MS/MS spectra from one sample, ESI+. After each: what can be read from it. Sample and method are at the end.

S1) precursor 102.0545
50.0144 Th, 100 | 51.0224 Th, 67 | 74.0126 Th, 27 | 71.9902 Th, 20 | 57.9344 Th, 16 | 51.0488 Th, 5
Best ion formula, uncertain: C4H8NO2+. tR 109 s.

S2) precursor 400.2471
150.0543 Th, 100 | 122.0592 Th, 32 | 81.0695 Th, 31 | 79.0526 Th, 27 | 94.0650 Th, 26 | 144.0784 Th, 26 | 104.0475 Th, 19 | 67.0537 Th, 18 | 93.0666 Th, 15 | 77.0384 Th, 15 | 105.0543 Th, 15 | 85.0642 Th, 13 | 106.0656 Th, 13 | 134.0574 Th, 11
Tentative formulas, best first: C24H34NO4+ (score 0.57, explains 89%). If right, neutral C24H33NO4, [M+H]+. Under C24H34NO4+: main product ions: 150.0543 C8H8NO2+, 122.0592 C7H8NO+, 106.0656 C7H8N+, 105.0543 C4H9O3+, 104.0475 C7H6N+, 94.0650 C6H8N+, 85.0642 C5H9O+, 81.0695 C6H9+, 79.0526 C6H7+, 77.0384 C6H5+, 67.0537 C5H7+. tR 136 s.

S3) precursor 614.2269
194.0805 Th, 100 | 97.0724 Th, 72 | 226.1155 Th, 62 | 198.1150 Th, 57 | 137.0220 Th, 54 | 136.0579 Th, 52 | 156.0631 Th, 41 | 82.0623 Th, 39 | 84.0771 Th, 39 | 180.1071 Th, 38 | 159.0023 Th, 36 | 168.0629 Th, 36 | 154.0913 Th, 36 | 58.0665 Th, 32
By mass alone: 58.0665 C3H8N+. tR 99 s.

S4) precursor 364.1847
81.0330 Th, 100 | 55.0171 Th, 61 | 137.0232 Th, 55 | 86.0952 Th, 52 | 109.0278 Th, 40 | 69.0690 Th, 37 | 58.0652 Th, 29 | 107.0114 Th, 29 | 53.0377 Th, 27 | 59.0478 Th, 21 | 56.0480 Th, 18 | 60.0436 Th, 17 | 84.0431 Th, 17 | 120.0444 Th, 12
Best ion formula, uncertain: C18H26N3O5+. Another ion of the same compound would help confirm this. tR 94 s.
Annotated peaks: 137.0232: C7H5O3+; 120.0444: C7H6NO+; 109.0278: C6H5O2+; 86.0952: C5H12N+; 84.0431: C4H6NO+; 81.0330: C5H5O+; 69.0690: C5H9+; 60.0436: C2H6NO+; 58.0652: C3H8N+; 56.0480: C3H6N+; 55.0171: C3H3O+; 53.0377: C4H5+

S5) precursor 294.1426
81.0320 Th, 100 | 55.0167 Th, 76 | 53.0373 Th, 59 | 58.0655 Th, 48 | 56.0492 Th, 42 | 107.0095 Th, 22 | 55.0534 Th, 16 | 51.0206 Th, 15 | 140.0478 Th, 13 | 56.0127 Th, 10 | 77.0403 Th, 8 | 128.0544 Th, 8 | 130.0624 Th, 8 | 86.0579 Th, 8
By mass alone: 58.0655 C3H8N+, 56.0492 C3H6N+, 56.0127 C2H2NO+, 55.0534 C4H7+, 55.0167 C3H3O+. Tentative formulas, best first: C14H20N3O4+ (score 0.32, explains 82%). tR 104 s.

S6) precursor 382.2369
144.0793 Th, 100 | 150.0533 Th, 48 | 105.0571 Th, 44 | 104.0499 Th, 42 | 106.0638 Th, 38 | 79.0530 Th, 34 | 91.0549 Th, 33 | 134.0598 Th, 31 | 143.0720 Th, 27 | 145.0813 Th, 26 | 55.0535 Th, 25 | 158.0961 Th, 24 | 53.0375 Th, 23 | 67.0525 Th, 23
Best ion formula, uncertain: C24H32NO3+. tR 136 s.
Annotated peaks: 158.0961: C11H12N+; 150.0533: C8H8NO2+; 144.0793: C10H10N+; 134.0598: C8H8NO+; 106.0638: C7H8N+; 104.0499: C7H6N+; 91.0549: C7H7+; 79.0530: C6H7+; 67.0525: C5H7+; 55.0535: C4H7+; 53.0375: C4H5+

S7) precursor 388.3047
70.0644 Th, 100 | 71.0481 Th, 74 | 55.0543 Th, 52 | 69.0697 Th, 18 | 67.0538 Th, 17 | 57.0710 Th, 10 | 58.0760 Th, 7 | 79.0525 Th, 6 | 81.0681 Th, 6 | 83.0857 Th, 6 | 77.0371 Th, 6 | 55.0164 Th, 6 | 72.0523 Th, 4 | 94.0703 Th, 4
C21H42NO5+; most likely C21H41NO5 as [M+H]+. No structure assigned. tR 137 s.
Annotated peaks: 83.0857: C6H11+; 81.0681: C6H9+; 79.0525: C6H7+; 77.0371: C6H5+; 71.0481: C4H7O+; 70.0644: C4H8N+; 69.0697: C5H9+; 67.0538: C5H7+; 57.0710: C4H9+; 55.0543: C4H7+; 55.0164: C3H3O+

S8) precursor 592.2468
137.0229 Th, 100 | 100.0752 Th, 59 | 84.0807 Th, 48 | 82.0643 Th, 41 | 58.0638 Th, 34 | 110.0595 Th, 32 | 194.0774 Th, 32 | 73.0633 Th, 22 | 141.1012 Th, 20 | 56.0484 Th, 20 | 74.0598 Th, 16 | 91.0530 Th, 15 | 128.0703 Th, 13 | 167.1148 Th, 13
By mass alone: 84.0807 C5H10N+, 74.0598 C3H8NO+, 58.0638 C3H8N+, 56.0484 C3H6N+. tR 99 s.

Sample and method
Species: Antarctic bacteria
MS platform: Agilent QTOF
Preparation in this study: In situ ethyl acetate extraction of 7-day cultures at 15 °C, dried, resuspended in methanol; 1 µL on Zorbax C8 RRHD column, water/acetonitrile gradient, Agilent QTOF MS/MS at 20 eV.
Treatment: lipopolysaccharide (LPS)
Medium: YES
Title: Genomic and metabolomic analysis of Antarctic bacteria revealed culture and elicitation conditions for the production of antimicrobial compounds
